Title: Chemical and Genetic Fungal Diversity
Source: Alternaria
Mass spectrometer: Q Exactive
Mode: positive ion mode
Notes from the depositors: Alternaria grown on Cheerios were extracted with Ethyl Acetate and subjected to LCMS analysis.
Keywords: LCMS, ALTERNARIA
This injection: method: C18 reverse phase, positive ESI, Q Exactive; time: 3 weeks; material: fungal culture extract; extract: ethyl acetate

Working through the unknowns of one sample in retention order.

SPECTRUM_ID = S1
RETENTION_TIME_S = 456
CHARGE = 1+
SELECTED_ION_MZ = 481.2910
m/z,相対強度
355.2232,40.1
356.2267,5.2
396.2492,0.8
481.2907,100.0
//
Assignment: C28H42NaO5+; most likely C28H42O5 as [M+Na]+. No structure assigned.
Chance of each structure for C28H42O5 [M+Na]+: Chaxine B, CC(C)C(C)C=CC(C)C1CCC2C(=CC(=O)OC3(C)CCC(O)CC3=O)C(=O)CCC21C: 30%; CC(C)C(C)C=CC(C)C1CCC2C(=CC(=O)OC3CCC(C)(O)C(=O)C3)C(=O)CCC21C: 5%; not listed: 65%
Annotated peaks: 355.2232 = C21H32NaO3+; 481.2907 = C28H42NaO5+ (precursor)

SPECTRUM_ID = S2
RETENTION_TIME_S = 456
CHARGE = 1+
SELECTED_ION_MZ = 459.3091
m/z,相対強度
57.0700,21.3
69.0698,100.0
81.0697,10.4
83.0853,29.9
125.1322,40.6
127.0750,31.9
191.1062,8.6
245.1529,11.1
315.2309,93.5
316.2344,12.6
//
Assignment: Tentatively Chaxine B, CC(C)C(C)C=CC(C)C1CCC2C(=CC(=O)OC3(C)CCC(O)CC3=O)C(=O)CCC21C or a related isomer (C28H42O5, [M+H]+).
Chance of each structure for C28H42O5 [M+H]+: Chaxine B, CC(C)C(C)C=CC(C)C1CCC2C(=CC(=O)OC3(C)CCC(O)CC3=O)C(=O)CCC21C: 38%; CC(C)C(C)C=CC(C)C1CCC2C(=CC(=O)OC3CCC(C)(O)C(=O)C3)C(=O)CCC21C: 22%; not listed: 40%
Annotated peaks: 57.0700 = C4H9+; 69.0698 = C5H9+; 81.0697 = C6H9+; 83.0853 = C6H11+; 125.1322 = C9H17+; 127.0750 = C7H11O2+; 191.1062 = C12H15O2+; 245.1529 = C16H21O2+; 315.2309 = C21H31O2+

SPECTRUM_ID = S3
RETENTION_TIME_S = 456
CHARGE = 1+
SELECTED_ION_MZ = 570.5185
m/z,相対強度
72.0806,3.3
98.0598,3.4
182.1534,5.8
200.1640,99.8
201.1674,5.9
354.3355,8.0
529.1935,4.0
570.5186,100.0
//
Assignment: Tentative formulas, best first: C33H68N3O4+, score 0.26.

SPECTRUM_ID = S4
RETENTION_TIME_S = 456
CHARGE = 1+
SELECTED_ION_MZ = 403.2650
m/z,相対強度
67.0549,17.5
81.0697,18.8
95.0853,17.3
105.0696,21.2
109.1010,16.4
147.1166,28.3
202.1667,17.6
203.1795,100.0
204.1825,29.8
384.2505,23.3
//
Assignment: Low-mass fragments fit 147.1166 C11H15+, 109.1010 C8H13+, 105.0696 C8H9+, 95.0853 C7H11+, 81.0697 C6H9+.

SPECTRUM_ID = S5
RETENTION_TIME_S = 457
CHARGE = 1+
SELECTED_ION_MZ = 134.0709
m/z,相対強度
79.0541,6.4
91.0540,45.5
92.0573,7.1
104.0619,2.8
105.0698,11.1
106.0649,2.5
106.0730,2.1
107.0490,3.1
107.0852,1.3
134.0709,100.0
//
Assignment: C7H8N3+; most likely C7H7N3 as [M+H]+. No structure assigned.

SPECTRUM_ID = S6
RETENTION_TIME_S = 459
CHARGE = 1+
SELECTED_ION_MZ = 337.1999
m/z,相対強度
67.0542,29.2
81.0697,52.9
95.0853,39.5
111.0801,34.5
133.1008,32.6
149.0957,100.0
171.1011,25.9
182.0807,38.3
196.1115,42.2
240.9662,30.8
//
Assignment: C19H29O5+; most likely C19H28O5 as [M+H]+. No structure assigned. This scan alone may not settle the call.
Annotated peaks: 67.0542 = C5H7+; 81.0697 = C6H9+; 95.0853 = C7H11+; 111.0801 = C7H11O+; 133.1008 = C10H13+; 149.0957 = C10H13O+; 171.1011 = C9H15O3+

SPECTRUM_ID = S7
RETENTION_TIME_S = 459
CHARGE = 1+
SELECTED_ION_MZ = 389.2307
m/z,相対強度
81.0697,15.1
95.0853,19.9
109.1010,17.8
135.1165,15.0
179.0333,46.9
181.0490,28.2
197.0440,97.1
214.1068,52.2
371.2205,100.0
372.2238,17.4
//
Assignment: C23H33O5+; most likely C23H32O5 as [M+H]+. No structure assigned.
Annotated peaks: 81.0697 = C6H9+; 95.0853 = C7H11+; 109.1010 = C8H13+; 135.1165 = C10H15+; 179.0333 = C9H7O4+; 181.0490 = C9H9O4+; 197.0440 = C9H9O5+; 371.2205 = C23H31O4+

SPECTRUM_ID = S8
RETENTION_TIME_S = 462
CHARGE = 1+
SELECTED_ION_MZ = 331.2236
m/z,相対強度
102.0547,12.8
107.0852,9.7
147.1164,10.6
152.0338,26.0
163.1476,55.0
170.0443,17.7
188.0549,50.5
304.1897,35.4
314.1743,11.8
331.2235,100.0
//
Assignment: Composition C19H32NaO3+; not identified further. Another ion of the same compound would help confirm this.
